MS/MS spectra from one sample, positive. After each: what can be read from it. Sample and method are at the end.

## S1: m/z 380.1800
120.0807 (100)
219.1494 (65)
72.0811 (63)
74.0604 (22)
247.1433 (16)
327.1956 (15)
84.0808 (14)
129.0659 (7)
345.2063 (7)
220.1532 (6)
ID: Fragments: 219.1494 C13H19N2O+, 120.0807 C8H10N+, 72.0811 C4H10N+. Tentatively Val-Phe-Asp, CC(C)C(N)C(=O)NC(Cc1ccccc1)C(=O)NC(CC(=O)O)C(=O)O or a related isomer (C18H25N3O6, [M+H]+). RT = 1.2 min.
Ranked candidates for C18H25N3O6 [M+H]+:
- Val-Phe-Asp, CC(C)C(N)C(=O)NC(Cc1ccccc1)C(=O)NC(CC(=O)O)C(=O)O 60%
- other 40%

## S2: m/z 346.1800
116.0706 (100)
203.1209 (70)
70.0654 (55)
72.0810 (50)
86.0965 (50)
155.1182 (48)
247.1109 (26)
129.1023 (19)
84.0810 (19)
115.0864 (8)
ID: Main product ions: 203.1209 C9H19N2OS+, 116.0706 C5H10NO2+, 72.0810 C4H10N+, 70.0654 C4H8N+. Tentatively Val-Met-Pro, CSCCC(NC(=O)C(N)C(C)C)C(=O)N1CCCC1C(=O)O or a related isomer (C15H27N3O4S, [M+H]+). RT = 1.4 min.
Ranked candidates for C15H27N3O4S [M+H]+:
- Val-Met-Pro, CSCCC(NC(=O)C(N)C(C)C)C(=O)N1CCCC1C(=O)O 41%
- other 59%

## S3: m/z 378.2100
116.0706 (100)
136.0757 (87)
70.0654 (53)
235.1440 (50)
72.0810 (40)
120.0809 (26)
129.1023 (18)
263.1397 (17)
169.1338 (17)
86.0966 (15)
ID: Low-mass fragments fit 120.0809 C8H10N+, 116.0706 C5H10NO2+, 86.0966 C5H12N+, 72.0810 C4H10N+, 70.0654 C4H8N+. RT = 1.5 min

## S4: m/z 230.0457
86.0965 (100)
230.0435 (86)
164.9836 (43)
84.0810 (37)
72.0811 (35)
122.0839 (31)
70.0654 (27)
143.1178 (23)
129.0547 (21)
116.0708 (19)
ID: Unknown. RT = 1.5 min

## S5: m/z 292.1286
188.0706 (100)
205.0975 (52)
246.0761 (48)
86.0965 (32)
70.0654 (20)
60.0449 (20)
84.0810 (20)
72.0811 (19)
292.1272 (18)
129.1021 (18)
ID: Peaks explained: 246.0761 C13H12NO4+, 205.0975 C11H13N2O2+, 188.0706 C11H10NO2+. [M+H]+ of C14H17N3O4; probably NC(CO)C(=O)NC(Cc1c[nH]c2ccccc12)C(=O)O or a near isomer. RT = 1.5 min.
Ranked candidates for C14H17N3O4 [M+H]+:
- NC(CO)C(=O)NC(Cc1c[nH]c2ccccc12)C(=O)O 71%
- other 29%

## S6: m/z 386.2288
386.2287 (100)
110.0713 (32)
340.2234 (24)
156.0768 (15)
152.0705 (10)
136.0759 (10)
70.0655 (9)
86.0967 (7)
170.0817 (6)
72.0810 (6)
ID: Precursor loses CH2O2 to 340.2234. Tentative composition C18H32N3O6+. A better scan would help confirm this. RT = 1.5 min

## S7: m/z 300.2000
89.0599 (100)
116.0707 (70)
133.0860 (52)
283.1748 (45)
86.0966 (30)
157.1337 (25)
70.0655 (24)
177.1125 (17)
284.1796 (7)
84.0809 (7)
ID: Precursor loses NH3 to 283.1748. Low-mass fragments fit 116.0707 C5H10NO2+, 89.0599 C4H9O2+, 86.0966 C5H12N+, 84.0809 C5H10N+, 70.0655 C4H8N+. RT = 1.5 min

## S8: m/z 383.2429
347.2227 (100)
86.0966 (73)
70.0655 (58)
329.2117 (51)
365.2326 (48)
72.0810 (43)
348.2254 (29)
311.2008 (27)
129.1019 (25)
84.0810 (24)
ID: Precursor loses H2O to 365.2326, 2 H2O to 347.2227. Ranked ion formulas (unconfirmed): C22H31N4O2+, score 0.56. If right, neutral C22H30N4O2, [M+H]+. Assuming C22H31N4O2+: main product ions: 347.2227 C22H27N4+, 86.0966 C5H12N+, 70.0655 C4H8N+. RT = 2.1 min

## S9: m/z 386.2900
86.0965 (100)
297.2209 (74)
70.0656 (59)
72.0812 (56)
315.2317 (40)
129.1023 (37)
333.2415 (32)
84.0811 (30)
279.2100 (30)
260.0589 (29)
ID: Tentative composition C21H40NO5+. This spectrum alone may not be enough to confirm it. RT = 2.1 min

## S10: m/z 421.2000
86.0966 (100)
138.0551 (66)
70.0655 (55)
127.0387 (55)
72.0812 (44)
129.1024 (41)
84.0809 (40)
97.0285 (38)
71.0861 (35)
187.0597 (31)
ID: Ranked ion formulas (unconfirmed): C22H30KN4O2+, score 0.64; C18H33N2O7S+, score 0.09. If right, neutral C22H30N4O2, [M+K]+. Assuming C22H30KN4O2+: assigned ions: 138.0551 C7H8NO2+, 86.0966 C5H12N+, 72.0812 C4H10N+, 70.0655 C4H8N+. RT = 2.1 min

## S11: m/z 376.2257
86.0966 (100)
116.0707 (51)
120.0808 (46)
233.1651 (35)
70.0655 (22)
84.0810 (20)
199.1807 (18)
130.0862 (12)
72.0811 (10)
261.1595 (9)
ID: Tentatively Leu-Ile-Met, CCC(C)C(NC(=O)C(N)CC(C)C)C(=O)NC(CCSC)C(=O)O or a related isomer (C17H33N3O4S, [M+H]+). RT = 2.2 min

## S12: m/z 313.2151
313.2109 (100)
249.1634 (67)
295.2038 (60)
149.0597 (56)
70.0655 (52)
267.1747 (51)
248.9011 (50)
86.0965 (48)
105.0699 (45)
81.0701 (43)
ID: Precursor loses H2O to 295.2038, C2H6O to 267.1747. Low-mass fragments fit 105.0699 C8H9+, 86.0965 C5H12N+, 81.0701 C6H9+, 70.0655 C4H8N+. RT = 2.5 min

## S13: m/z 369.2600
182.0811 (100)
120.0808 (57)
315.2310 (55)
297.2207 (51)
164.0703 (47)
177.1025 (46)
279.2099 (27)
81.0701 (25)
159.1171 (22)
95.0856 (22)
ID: Low-mass fragments fit 159.1171 C12H15+, 120.0808 C8H10N+, 95.0856 C7H11+, 81.0701 C6H9+. RT = 2.7 min

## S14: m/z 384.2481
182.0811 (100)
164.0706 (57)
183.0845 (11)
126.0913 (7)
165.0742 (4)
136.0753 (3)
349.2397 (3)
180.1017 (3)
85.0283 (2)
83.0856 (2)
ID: Ranked ion formulas (unconfirmed): C19H34N3O5+, score 0.09. RT = 2.9 min

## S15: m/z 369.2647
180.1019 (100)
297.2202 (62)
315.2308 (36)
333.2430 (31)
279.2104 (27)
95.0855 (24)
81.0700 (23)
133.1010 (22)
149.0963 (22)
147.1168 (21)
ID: Precursor loses 2 H2O to 333.2430. Fragment formulas: 333.2430 C21H33O3+, 315.2308 C21H31O2+, 297.2202 C21H29O+, 279.2104 C21H27+. Ion C21H37O5+, likely [M+H]+ of C21H36O5; structure open. RT = 3.1 min.
Ranked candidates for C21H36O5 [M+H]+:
- Beta-Cortol, CC12CCC(O)CC1CCC1C2C(O)CC2(C)C1CCC2(O)C(O)CO 8%
- CC(O)C1CC(O)C2(O)C3CCC4CC(O)CCC4(CO)C3CCC12C 4%
- other 88%

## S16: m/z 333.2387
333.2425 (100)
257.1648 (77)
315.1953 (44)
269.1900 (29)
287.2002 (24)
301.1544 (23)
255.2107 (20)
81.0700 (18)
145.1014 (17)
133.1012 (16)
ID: Low-mass fragments fit 133.1012 C10H13+, 81.0700 C6H9+. RT = 3.3 min

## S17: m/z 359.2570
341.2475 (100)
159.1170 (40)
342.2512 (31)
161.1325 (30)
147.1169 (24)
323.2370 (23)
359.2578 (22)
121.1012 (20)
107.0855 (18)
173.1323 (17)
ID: Precursor loses H2O to 341.2475, 2 H2O to 323.2370. Fragments: 341.2475 C23H33O2+, 159.1170 C12H15+. Ion C23H35O3+, likely [M+H-2H2O]+ of C23H38O5; structure open. Class: Steroids and steroid derivatives. RT = 3.5 min.
Ranked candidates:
- Norhyocholic acid, CC(CC(=O)O)C1CCC2C3C(O)C(O)C4CC(O)CCC4(C)C3CCC12C as [M+H-2H2O]+ 37%
- CC12CCC(O)CC1=CCC1C2CCC2(C)C(C3COC(=O)C3)CCC12 as [M+H]+ 13%
- Noravicholic acid, CC(CC(=O)O)C1C(O)CC2C3C(O)CC4CC(O)CCC4(C)C3CCC21C as [M+H-2H2O]+ 11%
- CC12CCC(O)CC1=CCC1C2CCC2(C)C(C3CCC(=O)O3)CCC12 as [M+H]+ 6%
- other 33%

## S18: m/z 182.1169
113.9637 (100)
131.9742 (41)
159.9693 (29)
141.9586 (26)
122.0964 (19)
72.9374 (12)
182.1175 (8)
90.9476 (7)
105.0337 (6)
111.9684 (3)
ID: Precursor loses C2H4O2 to 122.0964. Composition C10H16NO2+; not identified further. A better scan would help confirm this. Some main peaks are unassigned, so the spectrum may be mixed. RT = 3.5 min

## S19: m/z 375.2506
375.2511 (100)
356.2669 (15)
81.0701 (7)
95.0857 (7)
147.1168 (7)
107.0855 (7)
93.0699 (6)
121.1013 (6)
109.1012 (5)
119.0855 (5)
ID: Tentative composition C23H35O4+. A better scan would help confirm this. RT = 3.6 min.
Ranked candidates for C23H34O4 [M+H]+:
- Rostafuroxin, CC12CCC(O)CC1CCC1C2CCC2(C)C(O)(c3ccoc3)CCC12O 13%
- Digitoxigenin, CC12CCC(O)CC1CCC1C2CCC2(C)C(C3=CC(=O)OC3)CCC12O 12%
- other 75%

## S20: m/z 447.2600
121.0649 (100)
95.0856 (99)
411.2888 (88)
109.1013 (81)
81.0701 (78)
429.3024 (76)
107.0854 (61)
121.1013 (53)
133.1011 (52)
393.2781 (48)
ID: Tentative composition C23H35N4O5+. This spectrum alone may not be enough to confirm it. RT = 3.8 min

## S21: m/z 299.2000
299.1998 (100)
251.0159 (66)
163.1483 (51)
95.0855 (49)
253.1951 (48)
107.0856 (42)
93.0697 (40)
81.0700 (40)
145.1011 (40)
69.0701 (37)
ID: Precursor loses CH2O2 to 253.1951. Fragment formulas: 253.1951 C19H25+, 163.1483 C12H19+, 107.0856 C8H11+, 95.0855 C7H11+. Composition C20H27O2+; not identified further. RT = 4.2 min

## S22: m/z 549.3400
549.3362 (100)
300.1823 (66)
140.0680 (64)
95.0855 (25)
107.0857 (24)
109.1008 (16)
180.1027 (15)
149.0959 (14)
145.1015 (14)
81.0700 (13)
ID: Low-mass fragments fit 145.1015 C11H13+, 109.1008 C8H13+, 107.0857 C8H11+, 95.0855 C7H11+, 81.0700 C6H9+. RT = 4.3 min

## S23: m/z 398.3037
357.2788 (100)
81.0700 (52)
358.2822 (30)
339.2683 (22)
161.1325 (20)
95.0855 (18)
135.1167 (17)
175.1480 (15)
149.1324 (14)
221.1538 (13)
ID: Peaks explained: 357.2788 C24H37O2+, 339.2683 C24H35O+, 161.1325 C12H17+, 81.0700 C6H9+. Tentative composition C26H40NO2+. RT = 4.5 min.
Ranked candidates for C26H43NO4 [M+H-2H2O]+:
- CC(=O)NC1CC2CC(O)CCC2(C)C2CCC3(C)C(C(C)CCC(=O)O)CCC3C12 10%
- CC(=O)NC1CCC2(C)C(C1)CC(O)C1C2CCC2(C)C(C(C)CCC(=O)O)CCC12 (in silico) 7%
- other 83%

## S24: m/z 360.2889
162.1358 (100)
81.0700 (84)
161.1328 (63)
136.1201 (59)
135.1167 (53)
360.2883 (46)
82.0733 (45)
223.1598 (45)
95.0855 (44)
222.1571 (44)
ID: Low-mass fragments fit 161.1328 C12H17+, 135.1167 C10H15+, 95.0855 C7H11+, 81.0700 C6H9+. RT = 4.5 min

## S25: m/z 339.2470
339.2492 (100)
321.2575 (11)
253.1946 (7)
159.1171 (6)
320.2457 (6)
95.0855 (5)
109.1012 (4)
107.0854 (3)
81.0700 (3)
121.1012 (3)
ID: Low-mass fragments fit 121.1012 C9H13+, 109.1012 C8H13+, 107.0854 C8H11+, 95.0855 C7H11+, 81.0700 C6H9+. RT = 4.7 min

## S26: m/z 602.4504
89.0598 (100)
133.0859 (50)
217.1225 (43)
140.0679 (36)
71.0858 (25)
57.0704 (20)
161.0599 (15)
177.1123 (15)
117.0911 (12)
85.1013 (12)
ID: Main product ions: 217.1225 C14H17O2+, 161.0599 C10H9O2+, 133.0859 C6H13O3+, 89.0598 C4H9O2+, 71.0858 C5H11+, 57.0704 C4H9+. Tentative composition C29H64NO11+. RT = 5.1 min.
Ranked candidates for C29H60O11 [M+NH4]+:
- CCCCCCCCCOCCOCCOCCOCCOCCOCCOCCOCCOCCOCCO 43%
- other 57%

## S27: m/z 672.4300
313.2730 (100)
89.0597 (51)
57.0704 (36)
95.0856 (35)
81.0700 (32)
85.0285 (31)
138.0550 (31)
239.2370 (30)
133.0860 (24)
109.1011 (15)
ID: Low-mass fragments fit 95.0856 C7H11+, 89.0597 C4H9O2+, 85.0285 C4H5O2+, 81.0700 C6H9+, 57.0704 C4H9+. Ranked ion formulas (unconfirmed): C35H62NO11+, score 0.20. RT = 5.2 min

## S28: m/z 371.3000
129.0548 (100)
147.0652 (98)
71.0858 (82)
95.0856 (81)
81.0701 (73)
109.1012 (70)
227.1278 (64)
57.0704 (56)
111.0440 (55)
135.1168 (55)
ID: Low-mass fragments fit 109.1012 C8H13+, 95.0856 C7H11+, 81.0701 C6H9+, 71.0858 C5H11+, 57.0704 C4H9+. RT = 5.4 min

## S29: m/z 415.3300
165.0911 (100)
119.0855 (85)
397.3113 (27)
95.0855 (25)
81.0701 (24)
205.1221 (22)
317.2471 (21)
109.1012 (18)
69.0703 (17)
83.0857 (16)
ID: Low-mass fragments fit 119.0855 C9H11+, 109.1012 C8H13+, 95.0855 C7H11+, 81.0701 C6H9+, 69.0703 C5H9+. Ranked ion formulas (unconfirmed): C26H43N2O2+, score 0.16. RT = 5.5 min

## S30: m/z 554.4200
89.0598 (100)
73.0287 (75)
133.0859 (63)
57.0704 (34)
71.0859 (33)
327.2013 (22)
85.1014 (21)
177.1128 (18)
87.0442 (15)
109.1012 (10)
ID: Low-mass fragments fit 89.0598 C4H9O2+, 85.1014 C6H13+, 73.0287 C3H5O2+, 71.0859 C5H11+, 57.0704 C4H9+. RT = 5.6 min

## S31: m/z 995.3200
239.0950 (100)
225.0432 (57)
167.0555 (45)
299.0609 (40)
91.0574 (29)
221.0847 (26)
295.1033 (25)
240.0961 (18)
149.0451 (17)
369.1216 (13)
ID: Reads as siloxane background ion. RT = 5.8 min

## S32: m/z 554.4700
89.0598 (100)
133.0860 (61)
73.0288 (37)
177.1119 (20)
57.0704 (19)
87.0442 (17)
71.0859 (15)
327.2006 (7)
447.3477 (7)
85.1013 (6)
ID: Low-mass fragments fit 89.0598 C4H9O2+, 87.0442 C4H7O2+, 73.0288 C3H5O2+, 71.0859 C5H11+, 57.0704 C4H9+. RT = 5.8 min

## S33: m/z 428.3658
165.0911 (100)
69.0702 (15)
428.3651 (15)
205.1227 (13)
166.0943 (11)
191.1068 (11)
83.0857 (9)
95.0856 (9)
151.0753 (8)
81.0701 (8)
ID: Low-mass fragments fit 95.0856 C7H11+, 83.0857 C6H11+, 81.0701 C6H9+, 69.0702 C5H9+. Ranked ion formulas (unconfirmed): C25H51NO2P+, score 0.31. RT = 5.9 min

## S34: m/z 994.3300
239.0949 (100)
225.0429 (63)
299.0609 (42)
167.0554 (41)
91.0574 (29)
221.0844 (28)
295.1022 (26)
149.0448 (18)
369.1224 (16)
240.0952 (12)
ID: Reads as siloxane background ion. RT = 6.0 min

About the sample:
Source: Rattus norvegicus
Instrument: Q Exactive
Material: feces
Project: ONR RatStudy
